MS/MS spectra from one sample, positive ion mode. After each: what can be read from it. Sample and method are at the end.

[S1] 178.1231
91.0542:19[C7H7+ (C4H9NO lost)] 119.0491:54[C8H7O+ (C3H9N lost)] 178.1225:100[C11H16NO+ (precursor)]
Call: Ion formula C11H16NO+; adduct and structure open. Estimated probability 1.00. Observed at 39 s.
Chance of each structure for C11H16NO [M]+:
- trimethyl(phenacyl)azanium, C[N+](C)(C)CC(=O)c1ccccc1 (0.28)
- (2-formylphenyl)methyl-trimethylazanium, C[N+](C)(C)Cc1ccccc1C=O (0.18)
- [(E)-2-(4-hydroxyphenyl)ethenyl]-trimethylazanium, C[N+](C)(C)C=Cc1ccc(O)cc1 (0.13)
- trimethyl-(4-methylbenzoyl)azanium, Cc1ccc(C(=O)[N+](C)(C)C)cc1 (0.05)
- none of these (0.36)

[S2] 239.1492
89.0598:100[C4H9O2+] 123.1168:7[C9H15+] 132.0445:3 133.0859:43[C6H13O3+] 151.0965:3 165.1024:3 166.0863:6 177.1123:4 239.1483:9[C10H23O6+ (precursor)]
Call: [M+H]+ of C10H22O6, probably pentaethylene glycol, OCCOCCOCCOCCOCCO. Likely class: Organooxygen compounds. Estimated probability 0.82. Observed at 41 s.
Chance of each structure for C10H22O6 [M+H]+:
- pentaethylene glycol, OCCOCCOCCOCCOCCO (0.82)
- none of these (0.18)

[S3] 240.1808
80.9480:7 89.0598:88[C4H9O2+] 90.0631:31 103.0391:15[C4H7O3+] 133.0860:44 134.0893:21 151.0965:7[C6H15O4+ (C4H11NO lost)] 195.1228:100[C8H19O5+ (C2H7N lost)] 208.1332:15 240.1787:11[C10H26NO5+ (precursor)]
Call: [M+NH4]+ of C10H22O5, probably 3,6,9,12-Tetraoxatetradecan-1-ol, CCOCCOCCOCCOCCO. Estimated probability 0.73. Observed at 42 s.
Chance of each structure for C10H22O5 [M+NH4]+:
- 3,6,9,12-Tetraoxatetradecan-1-ol, CCOCCOCCOCCOCCO (0.73)
- none of these (0.27)

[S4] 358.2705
103.0391:10[C4H7O3+] 114.0914:34[C6H12NO+] 132.1022:6[C6H14NO2+] 209.1651:6[C12H21N2O+] 227.1755:11[C12H23N2O2+] 228.1597:32[C12H22NO3+] 245.1862:22[C12H25N2O3+] 340.2601:7[C18H34N3O3+ (H2O lost)] 341.2439:14[C18H33N2O4+ (NH3 lost)] 358.2703:100[C18H36N3O4+ (precursor)]
Call: Tentatively 6-[6-(6-aminohexanoylamino)hexanoylamino]hexanoic acid, NCCCCCC(=O)NCCCCCC(=O)NCCCCCC(=O)O (C18H35N3O4, [M+H]+). Estimated probability 0.64. Observed at 42 s.
Chance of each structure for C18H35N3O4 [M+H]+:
- 6-[6-(6-aminohexanoylamino)hexanoylamino]hexanoic acid, NCCCCCC(=O)NCCCCCC(=O)NCCCCCC(=O)O (0.64)
- none of these (0.36)

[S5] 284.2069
89.0598:78[C4H9O2+] 90.0631:8 99.0441:17[C5H7O2+] 103.0391:24[C4H7O3+] 117.0545:8[C5H9O3+] 133.0860:60[C6H13O3+] 164.9206:26 239.1490:100[C10H23O6+ (C2H7N lost)] 260.9171:7 278.9276:7
Call: Likely formula C12H26O6 ([M+NH4]+, ion C12H30NO6+). Estimated probability 0.83. Observed at 44 s.
Chance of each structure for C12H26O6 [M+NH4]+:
- 3,6,9,12,15-Pentaoxaheptadecan-1-ol, CCOCCOCCOCCOCCOCCO (0.16)
- none of these (0.84)

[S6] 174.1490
97.0077:7 98.0966:6[C6H12N+ (C3H8O2 lost)] 100.1122:6[C6H14N+ (C3H6O2 lost)] 118.1228:10[C6H16NO+ (C3H4O lost)] 120.0237:8 133.0077:22 148.0186:5 151.0182:16 156.1385:100[C9H18NO+ (H2O lost)] 174.1491:65[C9H20NO2+ (precursor)]
Call: Likely formula C9H19NO2 ([M+H]+, ion C9H20NO2+). Estimated probability 0.83. Observed at 55 s.

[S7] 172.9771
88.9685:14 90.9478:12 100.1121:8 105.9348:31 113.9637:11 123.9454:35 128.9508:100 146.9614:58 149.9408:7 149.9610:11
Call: Likely inorganic or metal-containing ion. Estimated probability 0.80. Observed at 56 s.

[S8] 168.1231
89.0598:100[C4H9O2+ (C2H9NO2 lost)] 107.0703:6[C4H11O3+ (C2H7NO lost)] 126.0550:16 133.0860:12[C6H13O3+ (H2O + NH3 lost)] 144.9975:3 151.0966:56[C6H15O4+ (NH3 lost)]
Call: [M+NH4]+ of C6H14O4, probably Triethylene glycol, OCCOCCOCCO. Likely class: Organooxygen compounds. Estimated probability 0.81. Observed at 58 s.
Chance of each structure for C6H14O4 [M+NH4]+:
- Triethylene glycol, OCCOCCOCCO (0.81)
- none of these (0.19)

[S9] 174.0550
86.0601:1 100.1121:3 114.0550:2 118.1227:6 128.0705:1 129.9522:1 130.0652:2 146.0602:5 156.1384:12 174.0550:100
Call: Ion formula C10H8NO2+; adduct and structure open. A better scan would help confirm this. Observed at 59 s.

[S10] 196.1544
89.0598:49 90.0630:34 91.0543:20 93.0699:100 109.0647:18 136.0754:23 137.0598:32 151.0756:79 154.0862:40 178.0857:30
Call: Tentative composition C8H22NO4+. A better scan would help confirm this. Observed at 61 s.

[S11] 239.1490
89.0598:100[C4H9O2+] 99.0442:22[C5H7O2+] 105.0335:43[C7H5O+] 123.1168:13[C9H15+] 133.0859:49[C6H13O3+] 163.0754:40 165.1026:17 166.0870:12 221.1663:9 239.1470:12[C10H23O6+ (precursor)]
Call: Likely formula C10H22O6 ([M+H]+, ion C10H23O6+). Estimated probability 0.81. Observed at 63 s.
Chance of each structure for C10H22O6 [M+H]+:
- pentaethylene glycol, OCCOCCOCCOCCOCCO (0.43)
- none of these (0.57)

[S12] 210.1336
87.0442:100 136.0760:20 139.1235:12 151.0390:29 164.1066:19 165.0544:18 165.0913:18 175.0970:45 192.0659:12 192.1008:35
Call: Ion formula C8H20NO5+; adduct and structure open. A better scan would help confirm this. Observed at 65 s.

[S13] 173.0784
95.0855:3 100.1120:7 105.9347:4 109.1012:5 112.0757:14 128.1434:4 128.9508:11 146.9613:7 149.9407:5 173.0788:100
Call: Tentative composition C6H14NaO4+. A better scan would help confirm this. Observed at 66 s.

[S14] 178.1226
91.0542:16[C7H7+ (C4H9NO lost)] 119.0492:45[C8H7O+ (C3H9N lost)] 178.1226:100[C11H16NO+ (precursor)]
Call: Ion formula C11H16NO+; adduct and structure open. Estimated probability 1.00. Observed at 66 s.
Chance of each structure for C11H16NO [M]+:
- trimethyl(phenacyl)azanium, C[N+](C)(C)CC(=O)c1ccccc1 (0.28)
- (2-formylphenyl)methyl-trimethylazanium, C[N+](C)(C)Cc1ccccc1C=O (0.18)
- [(E)-2-(4-hydroxyphenyl)ethenyl]-trimethylazanium, C[N+](C)(C)C=Cc1ccc(O)cc1 (0.13)
- trimethyl-(4-methylbenzoyl)azanium, Cc1ccc(C(=O)[N+](C)(C)C)cc1 (0.05)
- none of these (0.36)

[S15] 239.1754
89.0598:54 99.0441:19[C5H7O2+] 105.0336:27[C7H5O+] 123.1169:17[C9H15+] 133.0860:24 163.0756:24 165.1024:28[C9H13N2O+ (C4H10O lost)] 166.0863:20[C9H12NO2+ (C4H11N lost)] 221.1660:18[C13H21N2O+ (H2O lost)] 239.1755:100[C13H23N2O2+ (precursor)]
Call: Tentative composition C13H23N2O2+. Estimated probability 0.84. Observed at 66 s.

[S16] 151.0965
89.0598:100[C4H9O2+ (C2H6O2 lost)] 95.0857:3 100.0244:8 105.0033:5 105.0698:3 109.0761:13 110.0601:5 128.0193:17 133.0854:4
Call: [M+H]+ of C6H14O4, probably Triethylene glycol, OCCOCCOCCO. Estimated probability 0.80. Observed at 68 s.
Chance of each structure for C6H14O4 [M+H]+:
- Triethylene glycol, OCCOCCOCCO (0.80)
- none of these (0.20)

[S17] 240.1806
89.0598:47[C4H9O2+] 107.0702:5[C4H11O3+] 124.1204:3 133.0860:29 151.0965:5[C6H15O4+ (C4H11NO lost)] 177.1120:6[C8H17O4+ (C2H9NO lost)] 195.1229:100[C8H19O5+ (C2H7N lost)] 240.1785:13[C10H26NO5+ (precursor)]
Call: [M+NH4]+ of C10H22O5, probably 3,6,9,12-Tetraoxatetradecan-1-ol, CCOCCOCCOCCOCCO. Estimated probability 0.72. Observed at 92 s.
Chance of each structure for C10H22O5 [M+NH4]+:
- 3,6,9,12-Tetraoxatetradecan-1-ol, CCOCCOCCOCCOCCO (0.72)
- none of these (0.28)

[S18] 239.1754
81.0700:3[C6H9+] 89.0598:39 105.0336:22[C7H5O+] 123.1169:42[C9H15+] 133.0860:18 163.0755:20 166.0865:32[C9H12NO2+ (C4H11N lost)] 179.1062:3[C11H15O2+ (C2H8N2 lost)] 221.1153:4 239.1755:100[C13H23N2O2+ (precursor)]
Call: Tentative composition C13H23N2O2+. Estimated probability 0.72. Observed at 93 s.

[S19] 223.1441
96.0809:23[C6H10N+] 99.0443:4 120.0808:100[C8H10N+] 149.0235:11 163.1115:4[C11H15O+ (CH4N2O lost)] 177.0912:4 205.1225:3 223.1451:5[C12H19N2O2+ (precursor)]
Call: Tentative composition C12H19N2O2+. Estimated probability 0.81. Observed at 107 s.

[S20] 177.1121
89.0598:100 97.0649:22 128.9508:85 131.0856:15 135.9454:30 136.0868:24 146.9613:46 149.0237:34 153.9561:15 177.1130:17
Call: Ion formula C8H17O4+; adduct and structure open. Some main peaks are unassigned, so the spectrum may be mixed. Observed at 110 s.

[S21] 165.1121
89.0598:72[C4H9O2+ (C3H8O2 lost)] 103.0754:100[C5H11O2+ (C2H6O2 lost)] 105.0699:5 107.0703:8[C4H11O3+ (C3H6O lost)] 119.0854:11 123.0553:8 123.0804:11 137.0598:4 137.0964:6 147.0806:8
Call: Tentatively Triethylene glycol monomethyl ether, COCCOCCOCCO or a related isomer (C7H16O4, [M+H]+). Estimated probability 0.51. Observed at 112 s.
Chance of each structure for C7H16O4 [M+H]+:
- Triethylene glycol monomethyl ether, COCCOCCOCCO (0.10)
- none of these (0.90)

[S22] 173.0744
100.0757:9[C5H10NO+ (C2H3NS lost)] 109.1011:4 117.0117:17[C3H5N2OS+ (C4H8 lost)] 127.0752:5 128.1069:6 139.0755:3 145.0430:57[C5H9N2OS+ (C2H4 lost)] 149.9403:3 156.1020:6 173.0743:100[C7H13N2OS+ (precursor)]
Call: Likely formula C7H12N2OS ([M+H]+, ion C7H13N2OS+). Estimated probability 0.74. Observed at 113 s.

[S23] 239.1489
89.0598:100[C4H9O2+] 105.0335:17[C7H5O+] 126.0914:3 133.0860:47[C6H13O3+] 151.0965:4[C6H15O4+ (C4H8O2 lost)] 163.0754:17 177.1124:4[C8H17O4+ (C2H6O2 lost)] 239.1489:11[C10H23O6+ (precursor)]
Call: [M+H]+ of C10H22O6, probably pentaethylene glycol, OCCOCCOCCOCCOCCO. Estimated probability 0.86. Observed at 115 s.
Chance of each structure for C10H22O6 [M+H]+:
- pentaethylene glycol, OCCOCCOCCOCCOCCO (0.86)
- none of these (0.14)

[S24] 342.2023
153.1024:5[C8H13N2O+] 154.0862:27[C8H12NO2+] 171.1129:64[C8H15N2O2+] 172.0970:25[C8H14NO3+] 307.1539:3 325.1290:2 325.1643:3 342.2027:100[C16H28N3O5+ (precursor)]
Call: Tentative composition C16H28N3O5+. Estimated probability 0.54. Observed at 122 s.

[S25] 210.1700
87.0442:92[C4H7O2+] 89.0597:48[C4H9O2+] 107.0703:100[C4H11O3+] 131.0704:12 150.0916:12 165.0547:24 175.0965:36 187.0454:15 192.1022:11 205.0557:17
Call: Tentative composition C9H24NO4+. Estimated probability 0.68. Observed at 132 s.

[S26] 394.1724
87.0554:19[C3H7N2O+] 115.0503:46[C4H7N2O2+] 120.0808:100[C8H10N+] 133.0608:13[C4H9N2O3+] 177.1024:85[C10H13N2O+] 190.0821:28[C6H12N3O4+] 200.0668:6[C7H10N3O4+] 205.0971:27[C11H13N2O2+] 262.1187:13[C13H16N3O3+] 376.1626:11[C17H22N5O5+ (H2O lost)]
Call: Tentatively NCC(=O)NC(Cc1ccccc1)C(=O)NCC(=O)NCC(=O)NCC(=O)O or a related isomer (C17H23N5O6, [M+H]+). Estimated probability 0.52. Observed at 133 s.
Chance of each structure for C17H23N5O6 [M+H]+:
- NCC(=O)NC(Cc1ccccc1)C(=O)NCC(=O)NCC(=O)NCC(=O)O (0.34)
- none of these (0.66)

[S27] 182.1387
89.0598:28[C4H9O2+ (C3H11NO2 lost)] 103.0754:100[C5H11O2+ (C2H9NO2 lost)] 133.0859:12[C6H13O3+ (CH7NO lost)] 136.0755:4 140.0706:8 164.0702:4 164.1066:5 165.1123:34[C7H17O4+ (NH3 lost)]
Call: [M+NH4]+ of C7H16O4, probably Triethylene glycol monomethyl ether, COCCOCCOCCO. Estimated probability 0.80. Observed at 135 s.
Chance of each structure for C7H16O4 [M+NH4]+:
- Triethylene glycol monomethyl ether, COCCOCCOCCO (0.80)
- none of these (0.20)

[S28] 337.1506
76.0394:4[C2H6NO2+] 120.0808:100[C8H10N+] 133.0608:10[C4H9N2O3+] 177.1024:84[C10H13N2O+] 191.0292:19 205.0972:18[C11H13N2O2+] 223.1083:5[C11H15N2O3+] 319.1404:5[C15H19N4O4+ (H2O lost)]
Call: Tentatively NCC(=O)NC(Cc1ccccc1)C(=O)NCC(=O)NCC(=O)O or a related isomer (C15H20N4O5, [M+H]+). Estimated probability 0.67. Observed at 135 s.
Chance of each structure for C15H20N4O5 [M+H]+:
- NCC(=O)NC(Cc1ccccc1)C(=O)NCC(=O)NCC(=O)O (0.67)
- none of these (0.33)

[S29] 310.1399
87.0554:12[C3H7N2O+] 120.0808:52[C8H10N+] 144.0806:5[C10H10N+] 162.0914:13[C10H12NO+] 166.0871:4 207.1129:100[C11H15N2O2+] 223.1078:6[C11H15N2O3+ (C3H5NO2 lost)] 235.1077:12[C12H15N2O3+ (C2H5NO2 lost)]
Call: Likely Ser-Phe-Gly, NC(CO)C(=O)NC(Cc1ccccc1)C(=O)NCC(=O)O or a close isomer (C14H19N3O5, [M+H]+). Likely class: Polypeptides. Estimated probability 0.75. Observed at 136 s.
Chance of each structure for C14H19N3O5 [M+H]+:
- Ser-Phe-Gly, NC(CO)C(=O)NC(Cc1ccccc1)C(=O)NCC(=O)O (0.75)
- none of these (0.25)

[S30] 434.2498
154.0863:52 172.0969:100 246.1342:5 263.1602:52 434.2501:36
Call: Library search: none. Ranked ion formulas (unconfirmed): C19H36N3O8+ (100% of fragment height). If C19H36N3O8+: peaks explained: 263.1602 C11H23N2O5+, 246.1342 C11H20NO5+, 172.0969 C8H14NO3+, 154.0863 C8H12NO2+. Observed at 137 s.

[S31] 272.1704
87.0441:100[C4H7O2+] 131.0703:17[C6H11O3+] 219.1226:19[C10H19O5+ (2 H2O + NH3 lost)] 227.1756:15 237.1335:5[C10H21O6+ (H2O + NH3 lost)]
Call: Likely formula C10H22O7 ([M+NH4]+, ion C10H26NO7+). Estimated probability 0.82. Observed at 138 s.

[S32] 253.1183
87.0442:16[C4H7O2+] 89.0598:30[C4H9O2+] 103.0390:54[C4H7O3+] 120.0808:80[C8H10N+] 121.0859:8 131.0703:10[C6H11O3+] 133.0860:19[C6H13O3+] 166.0864:100[C9H12NO2+ (C3H5NO2 lost)] 207.1122:21[C11H15N2O2+ (CH2O2 lost)] 253.1201:21[C12H17N2O4+ (precursor)]
Call: Tentatively Ser-phe, NC(CO)C(=O)NC(Cc1ccccc1)C(=O)O or a related isomer (C12H16N2O4, [M+H]+). Likely class: Carboxylic acids and derivatives. Estimated probability 0.57. Observed at 138 s.

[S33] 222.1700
87.0440:3[C4H7O2+] 91.0543:43[C7H7+] 104.0706:15[C4H10NO2+] 117.0697:3[C9H9+] 130.0863:16 145.0649:3 148.0968:18[C6H14NO3+ (C4H10O lost)] 163.0754:17 204.1594:5[C10H22NO3+ (H2O lost)] 222.1702:100[C10H24NO4+ (precursor)]
Call: Likely formula C10H23NO4 ([M+H]+, ion C10H24NO4+). Estimated probability 0.82. Observed at 140 s.

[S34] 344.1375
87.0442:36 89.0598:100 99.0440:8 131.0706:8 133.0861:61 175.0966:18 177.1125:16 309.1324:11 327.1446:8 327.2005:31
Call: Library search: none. Ranked ion formulas (unconfirmed): C12H26NO8S+ (58% of fragment height). Small ions: 133.0861 C6H13O3+, 131.0706 C6H11O3+, 99.0440 C5H7O2+, 89.0598 C4H9O2+, 87.0442 C4H7O2+. Possible markers: 133.0861 (polyethylene glycol unit), 89.0598 (polyethylene glycol unit). Observed at 144 s.

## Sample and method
Source given for the study: environmental samples
Mass spectrometer: Q Exactive
Study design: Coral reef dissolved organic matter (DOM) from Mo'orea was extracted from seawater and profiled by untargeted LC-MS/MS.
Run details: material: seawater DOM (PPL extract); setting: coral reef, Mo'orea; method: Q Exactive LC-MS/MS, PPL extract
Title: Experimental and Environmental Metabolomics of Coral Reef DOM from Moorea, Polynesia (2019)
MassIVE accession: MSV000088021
